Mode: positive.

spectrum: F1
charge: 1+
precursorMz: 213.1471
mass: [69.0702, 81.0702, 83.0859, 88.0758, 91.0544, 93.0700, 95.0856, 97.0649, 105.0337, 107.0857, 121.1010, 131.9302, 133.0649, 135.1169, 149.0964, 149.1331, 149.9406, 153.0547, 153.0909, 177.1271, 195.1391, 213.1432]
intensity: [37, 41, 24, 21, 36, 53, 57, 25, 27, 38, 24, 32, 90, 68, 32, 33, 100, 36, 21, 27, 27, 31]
assignment: ["C5H9+", "C6H9+", "C6H11+", null, "C7H7+", "C7H9+", "C7H11+", "C6H9O+", "C7H5O+", "C8H11+", null, null, "C9H9O+", "C10H15+", "C10H13O+", "C11H17+", null, null, "C9H13O2+", "C12H17O+", "C12H19O2+", null]
ID: Best ion formula, uncertain: C12H21O3+. Another ion of the same compound would help confirm this. RT = 314 s

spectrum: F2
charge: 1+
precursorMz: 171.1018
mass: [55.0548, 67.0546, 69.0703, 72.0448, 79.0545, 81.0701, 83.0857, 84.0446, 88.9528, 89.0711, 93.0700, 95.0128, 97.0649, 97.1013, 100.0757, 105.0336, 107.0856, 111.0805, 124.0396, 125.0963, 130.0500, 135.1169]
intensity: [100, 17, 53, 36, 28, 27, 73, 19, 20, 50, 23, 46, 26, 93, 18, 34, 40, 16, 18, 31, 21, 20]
assignment: ["C4H7+", "C5H7+", "C5H9+", null, "C6H7+", "C6H9+", "C6H11+", null, null, null, "C7H9+", null, "C6H9O+", "C7H13+", null, "C7H5O+", "C8H11+", "C7H11O+", null, "C8H13O+", null, null]
ID: Ion formula C9H15O3+; adduct and structure open. RT = 289 s.
Candidates, with the chance of each: Azelaic acid, O=C(O)CCCCCCCC(=O)O as [M+H-H2O]+, p=0.23; 3-pentan-3-yloxolane-2,5-dione, CCC(CC)C1CC(=O)OC1=O as [M+H]+, p=0.04; not listed, p=0.73

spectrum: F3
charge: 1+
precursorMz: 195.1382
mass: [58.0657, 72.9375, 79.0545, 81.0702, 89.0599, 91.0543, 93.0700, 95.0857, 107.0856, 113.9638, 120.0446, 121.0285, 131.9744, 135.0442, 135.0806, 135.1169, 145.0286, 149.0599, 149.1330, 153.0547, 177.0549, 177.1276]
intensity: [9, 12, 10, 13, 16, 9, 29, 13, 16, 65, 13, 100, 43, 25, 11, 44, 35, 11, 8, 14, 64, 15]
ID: Ion formula C12H19O2+; adduct and structure open. Much of the strong signal is not assigned to this ion. RT = 324 s

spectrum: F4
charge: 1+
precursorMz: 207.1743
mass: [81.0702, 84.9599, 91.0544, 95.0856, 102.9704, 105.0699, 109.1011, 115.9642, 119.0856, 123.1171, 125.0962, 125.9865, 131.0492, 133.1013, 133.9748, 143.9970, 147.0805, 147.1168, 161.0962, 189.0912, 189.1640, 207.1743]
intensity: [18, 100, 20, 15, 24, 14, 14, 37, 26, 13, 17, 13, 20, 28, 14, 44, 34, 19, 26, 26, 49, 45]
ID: Ion formula C14H23O+; adduct and structure open. RT = 314 s

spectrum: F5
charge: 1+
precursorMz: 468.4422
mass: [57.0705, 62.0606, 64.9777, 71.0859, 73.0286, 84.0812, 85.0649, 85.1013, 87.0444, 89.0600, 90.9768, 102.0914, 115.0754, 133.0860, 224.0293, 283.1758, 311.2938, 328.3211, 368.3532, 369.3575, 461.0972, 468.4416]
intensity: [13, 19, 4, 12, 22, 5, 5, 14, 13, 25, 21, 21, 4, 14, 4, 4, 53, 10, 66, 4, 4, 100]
assignment: ["C4H9+", "C2H8NO+", null, "C5H11+", "C3H5O2+", "C5H10N+", "C5H9O+", "C6H13+", "C4H7O2+", null, null, "C5H12NO+", "C6H11O2+", null, null, null, "C20H39O2+", "C20H42NO2+", "C23H46NO2+", null, null, "C29H58NO3+ precursor"]
ID: Best ion formula, uncertain: C29H58NO3+. A better scan would help confirm this. RT = 397 s.
Candidates for C29H57NO3 [M+H]+, with the chance of each: CCCCCCCCCCCCCCCCCC(=O)OCCN1C(C)(C)CC(O)CC1(C)C, p=0.21; not listed, p=0.79

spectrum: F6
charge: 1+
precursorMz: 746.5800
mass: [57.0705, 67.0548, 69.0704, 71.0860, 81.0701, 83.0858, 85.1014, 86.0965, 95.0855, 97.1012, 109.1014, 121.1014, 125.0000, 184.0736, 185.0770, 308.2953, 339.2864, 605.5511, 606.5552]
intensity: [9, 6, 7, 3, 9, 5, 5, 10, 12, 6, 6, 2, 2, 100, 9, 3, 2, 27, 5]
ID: Fragments with one fitting formula: 109.1014 C8H13+, 97.1012 C7H13+, 95.0855 C7H11+, 86.0965 C5H12N+, 85.1014 C6H13+, 83.0858 C6H11+, 81.0701 C6H9+, 69.0704 C5H9+, 67.0548 C5H7+, 57.0705 C4H9+. No formula scored well. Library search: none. RT = 313 s

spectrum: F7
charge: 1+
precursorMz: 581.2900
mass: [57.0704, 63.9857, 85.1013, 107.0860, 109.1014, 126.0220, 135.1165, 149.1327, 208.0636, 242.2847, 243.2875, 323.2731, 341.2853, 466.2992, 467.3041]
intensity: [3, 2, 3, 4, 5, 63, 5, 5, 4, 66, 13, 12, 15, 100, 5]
assignment: [null, null, null, "C8H11+", "C8H13+", "C2H8NO3S+", "C10H15+", "C11H17+", "C7H14NO4S+ from *C(C)CCC(=O)NCCS(=O)(=O)O", "C16H36N+", null, "C24H35+", "C24H37O+", null, null]
ID: Likely taurolithocholate sulfate, CC(CCC(=O)NCCS(=O)(=O)O)C1CCC2C3CCC4CC(OS(=O)(=O)O)CCC4(C)C3CCC12C (C26H45NO8S2, [M+NH4]+). Likely class: Steroids and steroid derivatives. RT = 317 s.
Candidates for C26H45NO8S2 [M+NH4]+, with the chance of each: taurolithocholate sulfate, CC(CCC(=O)NCCS(=O)(=O)O)C1CCC2C3CCC4CC(OS(=O)(=O)O)CCC4(C)C3CCC12C, p=0.74; not listed, p=0.26

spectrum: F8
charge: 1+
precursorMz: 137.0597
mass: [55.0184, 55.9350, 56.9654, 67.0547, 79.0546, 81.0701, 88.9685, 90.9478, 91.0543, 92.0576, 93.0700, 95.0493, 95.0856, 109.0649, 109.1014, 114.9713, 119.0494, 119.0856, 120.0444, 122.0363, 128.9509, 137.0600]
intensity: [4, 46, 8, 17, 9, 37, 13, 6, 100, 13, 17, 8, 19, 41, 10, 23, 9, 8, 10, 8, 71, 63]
assignment: ["C3H3O+", null, null, "C5H7+", "C6H7+", "C6H9+", null, null, "C7H7+", null, "C7H9+", "C6H7O+", null, "C7H9O+", null, null, "C8H7O+", null, null, null, null, "C8H9O2+ precursor"]
ID: C8H9O2+; most likely C8H8O2 as [M+H]+. No structure assigned. RT = 494 s.
Candidates for C8H8O2 [M+H]+, with the chance of each: Phenylacetic acid, O=C(O)Cc1ccccc1, p=0.14; not listed, p=0.86

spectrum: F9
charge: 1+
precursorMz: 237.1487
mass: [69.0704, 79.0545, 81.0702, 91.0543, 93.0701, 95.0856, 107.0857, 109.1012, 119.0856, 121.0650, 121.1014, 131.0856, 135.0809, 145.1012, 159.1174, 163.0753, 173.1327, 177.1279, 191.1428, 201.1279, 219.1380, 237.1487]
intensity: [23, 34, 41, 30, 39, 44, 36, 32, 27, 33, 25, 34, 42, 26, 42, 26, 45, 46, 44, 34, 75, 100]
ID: Neutral losses: H2O to 219.1380, CH2O2 to 191.1428, C2H4O2 to 177.1279, CH2O2 + H2O to 173.1327. Fragments with one fitting formula: 173.1327 C13H17+, 159.1174 C12H15+, 145.1012 C11H13+, 131.0856 C10H11+, 119.0856 C9H11+, 109.1012 C8H13+, 107.0857 C8H11+, 95.0856 C7H11+, 93.0701 C7H9+, 91.0543 C7H7+, 81.0702 C6H9+, 79.0545 C6H7+, 69.0704 C5H9+. No formula scored well. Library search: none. RT = 540 s

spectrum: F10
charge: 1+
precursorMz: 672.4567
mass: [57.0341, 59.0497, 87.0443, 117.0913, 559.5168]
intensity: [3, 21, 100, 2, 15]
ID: Fragments with one fitting formula: 87.0443 C4H7O2+, 59.0497 C3H7O+. No formula scored well. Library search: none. RT = 425 s

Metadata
Organism: Homo sapiens
MS platform: Q Exactive
This injection: clinical group: healthy; extract: methanol; method: C18 positive ESI, Q Exactive; material: urine
Title: Amerindians UrbanizationGradient
